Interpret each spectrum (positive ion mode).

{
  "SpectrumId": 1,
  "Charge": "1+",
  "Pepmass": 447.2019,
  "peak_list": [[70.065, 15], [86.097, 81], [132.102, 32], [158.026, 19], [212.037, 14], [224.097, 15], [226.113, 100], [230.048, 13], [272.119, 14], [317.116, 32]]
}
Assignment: Small ions: 132.102 C6H14NO2+, 86.097 C5H12N+, 70.065 C4H8N+. Possible markers: 86.097 (leucine or isoleucine immonium). Observed at 65 s.

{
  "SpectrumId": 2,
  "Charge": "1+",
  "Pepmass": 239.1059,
  "peak_list": [[69.070, 7, "C5H9+ loss of C3H10N2O4S"], [86.097, 100, "C5H12N+ loss of C3H7NO4S"], [119.049, 5, "C8H7O+ loss of H12N2O3S"], [123.044, 5, "C7H7O2+ loss of CH12N2O2S"], [136.076, 27, "C8H10NO+ loss of H9NO3S"], [147.045, 3], [165.055, 8], [182.081, 12], [193.098, 7], [239.106, 16, "precursor"]]
}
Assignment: C8H19N2O4S+; most likely C8H18N2O4S as [M+H]+. No structure assigned. A better scan would help confirm this. (p = 0.89). Observed at 65 s.

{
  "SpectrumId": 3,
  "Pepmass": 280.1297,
  "peak_list": [[84.081, 3], [86.096, 6, "C5H12N+ loss of C8H6N2O4"], [120.081, 100, "C8H10N+ loss of C5H8N2O4"], [129.102, 5, "C6H13N2O+ loss of C7H5NO3"], [133.061, 19, "C4H9N2O3+ loss of C9H9NO"], [143.118, 4, "C7H15N2O+ loss of C6H3NO3"], [149.024, 30, "C8H5O3+ loss of C5H13N3O"], [150.027, 10], [263.102, 7, "C13H15N2O4+ loss of NH3"], [280.131, 4, "precursor"]]
}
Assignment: Tentatively Phe-Asn, NC(=O)CC(NC(=O)C(N)Cc1ccccc1)C(=O)O or a related isomer (C13H17N3O4, [M+H]+). Class: Carboxylic acids and derivatives. (p = 0.69). Observed at 69 s.
Chance of each structure for C13H17N3O4 [M+H]+: Phe-Asn, NC(=O)CC(NC(=O)C(N)Cc1ccccc1)C(=O)O 69% | other 31%

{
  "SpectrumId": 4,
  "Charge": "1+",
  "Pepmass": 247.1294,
  "peak_list": [[55.055, 4], [72.081, 100, "C4H10N+ valine immonium"], [74.006, 5], [84.045, 56, "C4H6NO+ loss of C6H13NO4"], [118.086, 59, "C5H12NO2+ (piece *NC(C(=O)O)C(C)C)"], [130.050, 11, "C5H8NO3+ (piece *C(=O)CCC(N)C(=O)O)"], [156.102, 4, "C8H14NO2+ loss of C2H5NO3"], [184.097, 18, "C9H14NO3+ loss of CH5NO2"], [230.103, 13], [247.131, 23, "precursor"]]
}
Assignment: [M+H]+ of C10H18N2O5, probably gamma-glutamylvaline, CC(C)C(NC(=O)CCC(N)C(=O)O)C(=O)O. (p = 0.71). Observed at 84 s.
Chance of each structure for C10H18N2O5 [M+H]+: gamma-glutamylvaline, CC(C)C(NC(=O)CCC(N)C(=O)O)C(=O)O 71% | 2-amino-5-[[(1S)-1-carboxybutyl]amino]-5-oxopentanoic acid, CCCC(NC(=O)CCC(N)C(=O)O)C(=O)O 4% | other 25%

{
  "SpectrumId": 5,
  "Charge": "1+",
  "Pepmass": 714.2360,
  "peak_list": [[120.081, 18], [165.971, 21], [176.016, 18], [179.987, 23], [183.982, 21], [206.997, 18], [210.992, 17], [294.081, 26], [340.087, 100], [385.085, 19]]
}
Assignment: Small ions: 120.081 C8H10N+. Possible markers: 120.081 (phenylalanine immonium). Observed at 88 s.

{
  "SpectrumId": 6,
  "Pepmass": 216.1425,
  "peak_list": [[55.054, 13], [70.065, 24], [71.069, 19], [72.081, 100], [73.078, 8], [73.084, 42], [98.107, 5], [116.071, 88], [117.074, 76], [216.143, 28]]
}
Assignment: [M+H]+ of C10H18N2O3; probably Valylproline, CC(C)C(N)C(=O)N1CCCC1C(=O)O or a near isomer. Class: Carboxylic acids and derivatives. The selected precursor is its M+1 isotope peak. (p = 0.71). Observed at 90 s.

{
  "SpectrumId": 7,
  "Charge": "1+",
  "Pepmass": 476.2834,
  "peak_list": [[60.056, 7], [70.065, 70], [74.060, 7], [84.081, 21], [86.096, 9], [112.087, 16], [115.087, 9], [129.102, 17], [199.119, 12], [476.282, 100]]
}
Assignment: Small ions: 129.102 C6H13N2O+, 115.087 C5H11N2O+, 86.096 C5H12N+, 84.081 C5H10N+, 74.060 C3H8NO+, 70.065 C4H8N+. Possible markers: 84.081 (lysine or pipecolate immonium), 70.065 (proline immonium). Observed at 98 s.

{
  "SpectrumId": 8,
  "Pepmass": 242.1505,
  "peak_list": [[69.919, 4], [71.904, 4], [83.060, 100, "C4H7N2+ loss of C7H13NO3"], [108.862, 5], [131.872, 4], [196.145, 21, "C10H18N3O+ loss of CH2O2"], [218.044, 5], [242.150, 48, "precursor"]]
}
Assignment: C11H20N3O3+; most likely C11H19N3O3 as [M+H]+. No structure assigned. Class: Carboxylic acids and derivatives. A better scan would help confirm this. (p = 0.79). Observed at 100 s.
Chance of each structure for C11H19N3O3 [M+H]+: CCC(C)C(NC(=O)C1CCC(N)=N1)C(=O)O (in silico) 8% | CC(C)CC(NC(=O)C1CCC(N)=N1)C(=O)O (in silico) 7% | other 85%

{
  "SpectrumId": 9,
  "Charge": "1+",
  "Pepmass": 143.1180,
  "peak_list": [[56.943, 3], [69.070, 20, "C5H9+ loss of C2H6N2O"], [75.055, 16, "C2H7N2O+ loss of C5H8"], [86.096, 100, "C5H12N+ loss of C2H3NO"], [97.028, 3], [114.966, 3], [116.972, 6], [117.980, 5], [125.023, 5], [143.118, 8, "precursor"]]
}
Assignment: C7H15N2O+; most likely C7H14N2O as [M+H]+. No structure assigned. (p = 0.84). Observed at 114 s.

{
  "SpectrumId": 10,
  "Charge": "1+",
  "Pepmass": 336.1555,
  "peak_list": [[67.912, 5], [70.065, 100, "C4H8N+"], [84.081, 6, "C5H10N+"], [127.087, 12, "C6H11N2O+"], [136.076, 24, "C8H10NO+"], [173.092, 62, "C7H13N2O3+ loss of C9H9NO2"], [194.185, 6], [205.130, 6], [272.883, 7], [336.154, 18, "precursor"]]
}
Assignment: [M+H]+ of C16H21N3O5; probably Tyr-Pro-Gly, NC(Cc1ccc(O)cc1)C(=O)N1CCCC1C(=O)NCC(=O)O or a near isomer. Class: Carboxylic acids and derivatives. (p = 0.71). Observed at 124 s.
Chance of each structure for C16H21N3O5 [M+H]+: Tyr-Pro-Gly, NC(Cc1ccc(O)cc1)C(=O)N1CCCC1C(=O)NCC(=O)O 71% | other 29%

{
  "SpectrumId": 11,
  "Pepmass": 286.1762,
  "peak_list": [[70.065, 100, "C4H8N+"], [72.081, 4, "C4H10N+"], [84.081, 4, "C5H10N+"], [141.102, 20, "C7H13N2O+ loss of C6H11NO3"], [169.097, 22, "C8H13N2O2+ loss of C5H11NO2"], [215.139, 46, "C10H19N2O3+ loss of C3H5NO"], [258.997, 3], [286.177, 17, "precursor"]]
}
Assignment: Tentatively Ala-Pro-Val, CC(N)C(=O)N1CCCC1C(=O)NC(C(=O)O)C(C)C or a related isomer (C13H23N3O4, [M+H]+). Class: Carboxylic acids and derivatives. (p = 0.66). Observed at 131 s.
Chance of each structure for C13H23N3O4 [M+H]+: Ala-Pro-Val, CC(N)C(=O)N1CCCC1C(=O)NC(C(=O)O)C(C)C 66% | other 34%

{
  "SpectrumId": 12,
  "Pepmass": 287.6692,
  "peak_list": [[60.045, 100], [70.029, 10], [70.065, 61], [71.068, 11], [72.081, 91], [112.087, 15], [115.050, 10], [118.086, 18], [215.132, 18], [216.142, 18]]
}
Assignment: Small ions: 72.081 C4H10N+, 70.065 C4H8N+, 70.029 C3H4NO+, 60.045 C2H6NO+. Possible markers: 70.065 (proline immonium). Observed at 141 s.

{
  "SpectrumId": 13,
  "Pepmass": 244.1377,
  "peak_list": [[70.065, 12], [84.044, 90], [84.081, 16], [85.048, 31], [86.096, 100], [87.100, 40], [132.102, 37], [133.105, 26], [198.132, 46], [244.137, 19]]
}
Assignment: Tentative composition C11H19N2O4+. The selected precursor is its M+1 isotope peak. (p = 0.60). Observed at 141 s.

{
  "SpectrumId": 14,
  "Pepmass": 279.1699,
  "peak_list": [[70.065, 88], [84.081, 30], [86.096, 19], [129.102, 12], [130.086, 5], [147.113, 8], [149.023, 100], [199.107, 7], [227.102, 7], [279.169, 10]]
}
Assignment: Formula candidates: C15H23N2O3+ (score 0.54, explains 82%). Top candidate: [M+H]+ of C15H22N2O3. Under C15H23N2O3+: fragments: 199.107 C9H15N2O3+, 149.023 C8H5O3+, 147.113 C6H15N2O2+, 130.086 C6H12NO2+, 129.102 C6H13N2O+, 86.096 C5H12N+, 84.081 C5H10N+, 70.065 C4H8N+. Observed at 165 s.

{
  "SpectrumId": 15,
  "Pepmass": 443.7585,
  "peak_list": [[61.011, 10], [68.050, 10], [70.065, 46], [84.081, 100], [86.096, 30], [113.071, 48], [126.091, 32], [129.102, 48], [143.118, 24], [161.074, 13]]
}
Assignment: Small ions: 113.071 C5H9N2O+, 86.096 C5H12N+, 84.081 C5H10N+, 70.065 C4H8N+, 68.050 C4H6N+. Possible markers: 86.096 (leucine or isoleucine immonium), 84.081 (lysine or pipecolate immonium), 70.065 (proline immonium). Observed at 177 s.

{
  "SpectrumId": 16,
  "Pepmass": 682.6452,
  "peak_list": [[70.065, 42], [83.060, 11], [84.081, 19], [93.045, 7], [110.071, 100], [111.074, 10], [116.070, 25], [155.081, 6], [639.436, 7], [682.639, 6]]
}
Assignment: Small ions: 116.070 C5H10NO2+, 93.045 C5H5N2+, 84.081 C5H10N+, 83.060 C4H7N2+, 70.065 C4H8N+. Possible markers: 84.081 (lysine or pipecolate immonium), 70.065 (proline immonium). Formula candidates: C41H84N3O4+ (score 0.18, explains 78%). Observed at 179 s.

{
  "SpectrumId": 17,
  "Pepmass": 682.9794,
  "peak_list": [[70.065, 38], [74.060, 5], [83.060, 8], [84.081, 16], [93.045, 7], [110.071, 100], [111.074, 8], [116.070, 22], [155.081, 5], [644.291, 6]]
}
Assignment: Small ions: 116.070 C5H10NO2+, 93.045 C5H5N2+, 84.081 C5H10N+, 83.060 C4H7N2+, 74.060 C3H8NO+, 70.065 C4H8N+. Possible markers: 84.081 (lysine or pipecolate immonium), 70.065 (proline immonium). Observed at 179 s.

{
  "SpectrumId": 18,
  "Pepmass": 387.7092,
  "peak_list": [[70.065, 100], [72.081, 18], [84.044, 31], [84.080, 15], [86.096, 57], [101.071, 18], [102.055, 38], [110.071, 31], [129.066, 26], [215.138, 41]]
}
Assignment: Small ions: 129.066 C5H9N2O2+, 102.055 C4H8NO2+, 101.071 C4H9N2O+, 86.096 C5H12N+, 84.080 C5H10N+, 84.044 C4H6NO+, 72.081 C4H10N+, 70.065 C4H8N+. Possible markers: 86.096 (leucine or isoleucine immonium), 84.044 (glutamate or glutamine fragment), 70.065 (proline immonium). Observed at 183 s.

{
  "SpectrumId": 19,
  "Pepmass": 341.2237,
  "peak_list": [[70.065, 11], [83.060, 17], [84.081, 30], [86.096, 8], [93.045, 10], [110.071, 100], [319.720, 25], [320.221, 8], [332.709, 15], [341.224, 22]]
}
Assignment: Small ions: 93.045 C5H5N2+, 86.096 C5H12N+, 84.081 C5H10N+, 83.060 C4H7N2+, 70.065 C4H8N+. Possible markers: 84.081 (lysine or pipecolate immonium). Observed at 184 s.

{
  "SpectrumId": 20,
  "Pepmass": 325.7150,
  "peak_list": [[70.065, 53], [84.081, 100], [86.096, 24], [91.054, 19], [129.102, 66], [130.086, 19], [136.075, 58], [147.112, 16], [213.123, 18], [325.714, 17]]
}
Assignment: Small ions: 91.054 C7H7+, 86.096 C5H12N+, 84.081 C5H10N+, 70.065 C4H8N+. Possible markers: 91.054 (benzyl or tropylium), 86.096 (leucine or isoleucine immonium), 84.081 (lysine or pipecolate immonium). Observed at 186 s.

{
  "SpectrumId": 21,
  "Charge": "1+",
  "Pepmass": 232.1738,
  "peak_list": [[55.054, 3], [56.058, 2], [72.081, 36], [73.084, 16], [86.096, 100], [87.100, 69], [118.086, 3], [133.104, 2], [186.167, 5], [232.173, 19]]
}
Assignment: Tentatively ValylIsoleucine, CCC(C)C(NC(=O)C(N)C(C)C)C(=O)O or a related isomer (C11H22N2O3, [M+H]+). Class: Carboxylic acids and derivatives. The selected precursor is its M+1 isotope peak. (p = 0.51). Observed at 187 s.

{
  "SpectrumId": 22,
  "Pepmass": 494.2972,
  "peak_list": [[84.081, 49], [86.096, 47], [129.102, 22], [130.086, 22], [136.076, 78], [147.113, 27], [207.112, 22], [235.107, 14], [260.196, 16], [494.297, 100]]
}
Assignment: Small ions: 147.113 C6H15N2O2+, 130.086 C6H12NO2+, 86.096 C5H12N+, 84.081 C5H10N+. Possible markers: 86.096 (leucine or isoleucine immonium), 84.081 (lysine or pipecolate immonium). Formula candidates: C24H40N5O6+ (score 0.09, explains 100%). Observed at 188 s.

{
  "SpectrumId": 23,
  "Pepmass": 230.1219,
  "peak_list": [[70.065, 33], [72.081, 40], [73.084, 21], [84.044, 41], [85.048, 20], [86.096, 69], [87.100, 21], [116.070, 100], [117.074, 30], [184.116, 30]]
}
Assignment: C10H17N2O4+; most likely C10H16N2O4 as [M+H]+. No structure assigned. Class: Carboxylic acids and derivatives. The selected precursor is its M+1 isotope peak. (p = 0.84). Observed at 191 s.

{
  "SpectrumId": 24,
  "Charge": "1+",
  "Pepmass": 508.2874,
  "peak_list": [[70.065, 70, "C4H8N+"], [84.081, 52, "C5H10N+"], [86.096, 35, "C5H12N+"], [110.071, 100, "C5H8N3+"], [129.102, 53, "C6H13N2O+"], [136.076, 30, "C8H10NO+"], [227.113, 31, "C9H15N4O3+"], [235.119, 32, "C11H15N4O2+"], [324.166, 75, "C14H22N5O4+ loss of C9H16N2O2"], [508.289, 56, "precursor"]]
}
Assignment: C23H38N7O6+; most likely C23H37N7O6 as [M+H]+. No structure assigned. Class: Polypeptides. (p = 0.84). Observed at 195 s.
Chance of each structure for C23H37N7O6 [M+H]+: CC(C)CC(NC(=O)C(C)N)C(=O)N1CCCC1C(=O)NC(Cc1c[nH]cn1)C(=O)NC(C)C(=O)O 30% | CCC(C)C(NC(=O)C(C)N)C(=O)N1CCCC1C(=O)NC(Cc1cnc[nH]1)C(=O)NC(C)C(=O)O (in silico) 7% | other 63%

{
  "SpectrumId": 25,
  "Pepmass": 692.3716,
  "peak_list": [[70.065, 100, "C4H8N+"], [84.044, 14, "C4H6NO+"], [84.081, 9, "C5H10N+"], [98.060, 6, "C5H8NO+"], [115.087, 7, "C5H11N2O+"], [127.087, 7, "C6H11N2O+"], [129.102, 8, "C6H13N2O+"], [155.081, 6, "C7H11N2O2+"], [226.118, 5, "C10H16N3O3+"], [692.371, 14, "precursor"]]
}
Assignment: Tentative composition C31H50N9O9+. A better scan would help confirm this. (p = 0.88). Observed at 196 s.

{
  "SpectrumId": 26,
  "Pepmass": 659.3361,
  "peak_list": [[70.065, 100, "C4H8N+"], [72.081, 8, "C4H10N+"], [129.102, 9, "C6H13N2O+"], [131.081, 8, "C5H11N2O2+"], [141.102, 24, "C7H13N2O+"], [159.076, 7, "C6H11N2O3+"], [169.097, 22, "C8H13N2O2+"], [270.144, 7], [501.266, 40], [659.330, 9, "precursor"]]
}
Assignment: C27H47N8O11+; most likely C27H46N8O11 as [M+H]+. No structure assigned. (p = 0.80). Observed at 196 s.

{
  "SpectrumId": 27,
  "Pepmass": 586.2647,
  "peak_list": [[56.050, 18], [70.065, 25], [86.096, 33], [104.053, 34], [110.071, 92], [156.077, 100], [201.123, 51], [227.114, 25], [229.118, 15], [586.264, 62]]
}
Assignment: Small ions: 86.096 C5H12N+, 70.065 C4H8N+, 56.050 C3H6N+. Possible markers: 86.096 (leucine or isoleucine immonium), 70.065 (proline immonium). Observed at 200 s.

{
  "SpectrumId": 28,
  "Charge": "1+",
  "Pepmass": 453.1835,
  "peak_list": [[56.050, 58, "C3H6N+"], [70.065, 27, "C4H8N+"], [72.081, 38, "C4H10N+"], [74.060, 29, "C3H8NO+"], [110.096, 41, "C7H12N+"], [127.086, 33, "C6H11N2O+"], [155.118, 76, "C8H15N2O+"], [219.116, 100], [247.110, 78, "C10H19N2O3S+"], [453.181, 25, "precursor"]]
}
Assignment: C17H33N4O6S2+; most likely C17H32N4O6S2 as [M+H]+. No structure assigned. (p = 0.80). Observed at 204 s.
Chance of each structure for C17H32N4O6S2 [M+H]+: CSCCC(NC(=O)CNC(=O)C(NC(=O)C(N)CCS(C)=O)C(C)C)C(=O)O (in silico) 11% | other 89%

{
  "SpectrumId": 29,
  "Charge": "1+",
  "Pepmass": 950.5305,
  "peak_list": [[70.065, 100, "C4H8N+"], [84.081, 13, "C5H10N+"], [98.060, 8, "C5H8NO+"], [129.102, 20, "C6H13N2O+"], [141.102, 19, "C7H13N2O+"], [169.097, 18, "C8H13N2O2+"], [195.112, 9, "C10H15N2O2+"], [736.396, 19], [808.450, 8, "C32H62N11O13+ loss of C11H10"], [950.531, 26, "precursor"]]
}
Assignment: C43H72N11O13+; most likely C43H71N11O13 as [M+H]+. No structure assigned. Class: Polypeptides. (p = 0.78). Observed at 204 s.

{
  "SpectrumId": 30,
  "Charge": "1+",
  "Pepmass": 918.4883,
  "peak_list": [[70.065, 55, "C4H8N+"], [74.060, 15, "C3H8NO+"], [84.044, 18, "C4H6NO+"], [86.096, 13, "C5H12N+"], [102.054, 15, "C4H8NO2+"], [112.087, 14, "C5H10N3+"], [130.086, 20, "C6H12NO2+"], [141.066, 12, "C6H9N2O2+"], [185.092, 28, "C8H13N2O3+"], [918.488, 100, "precursor"]]
}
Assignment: Tentative composition C38H68N11O15+. (p = 0.56). Observed at 210 s.

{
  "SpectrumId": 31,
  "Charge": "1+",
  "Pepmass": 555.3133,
  "peak_list": [[70.065, 100, "C4H8N+"], [100.075, 3], [115.086, 4], [141.102, 10, "C7H13N2O+"], [169.097, 10, "C8H13N2O2+"], [215.139, 53, "C10H19N2O3+"], [252.133, 4, "C12H18N3O3+"], [270.144, 4], [341.181, 10, "C15H25N4O5+"], [383.228, 17, "C18H31N4O5+ loss of C7H12N2O3"]]
}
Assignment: C25H43N6O8+; most likely C25H42N6O8 as [M+H]+. No structure assigned. Class: Polypeptides. (p = 0.90). Observed at 211 s.

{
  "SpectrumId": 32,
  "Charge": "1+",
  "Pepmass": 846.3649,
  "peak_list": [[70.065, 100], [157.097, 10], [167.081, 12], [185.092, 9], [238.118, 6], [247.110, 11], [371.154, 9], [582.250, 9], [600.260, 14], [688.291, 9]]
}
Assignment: Small ions: 70.065 C4H8N+. Possible markers: 70.065 (proline immonium). Observed at 213 s.

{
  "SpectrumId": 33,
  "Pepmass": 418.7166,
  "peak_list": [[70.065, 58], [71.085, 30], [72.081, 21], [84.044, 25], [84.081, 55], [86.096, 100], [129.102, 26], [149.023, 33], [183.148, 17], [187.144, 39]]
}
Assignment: Small ions: 86.096 C5H12N+, 84.081 C5H10N+, 84.044 C4H6NO+, 72.081 C4H10N+, 71.085 C5H11+, 70.065 C4H8N+. Possible markers: 86.096 (leucine or isoleucine immonium), 84.081 (lysine or pipecolate immonium), 84.044 (glutamate or glutamine fragment). Observed at 217 s.

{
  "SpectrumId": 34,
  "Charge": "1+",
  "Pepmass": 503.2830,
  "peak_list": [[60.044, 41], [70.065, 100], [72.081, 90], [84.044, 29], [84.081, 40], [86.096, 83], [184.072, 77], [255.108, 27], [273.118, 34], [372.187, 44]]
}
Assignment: Small ions: 86.096 C5H12N+, 84.081 C5H10N+, 84.044 C4H6NO+, 72.081 C4H10N+, 70.065 C4H8N+, 60.044 C2H6NO+. Possible markers: 84.081 (lysine or pipecolate immonium), 84.044 (glutamate or glutamine fragment), 70.065 (proline immonium). Observed at 223 s.

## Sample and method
Species: Homo sapiens
MS platform: Q Exactive
This injection: clinical group: cystic fibrosis; treatment: before Trikafta
Study: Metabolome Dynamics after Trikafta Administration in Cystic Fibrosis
Keywords: Cystic fibrosis, TRIKAFTA
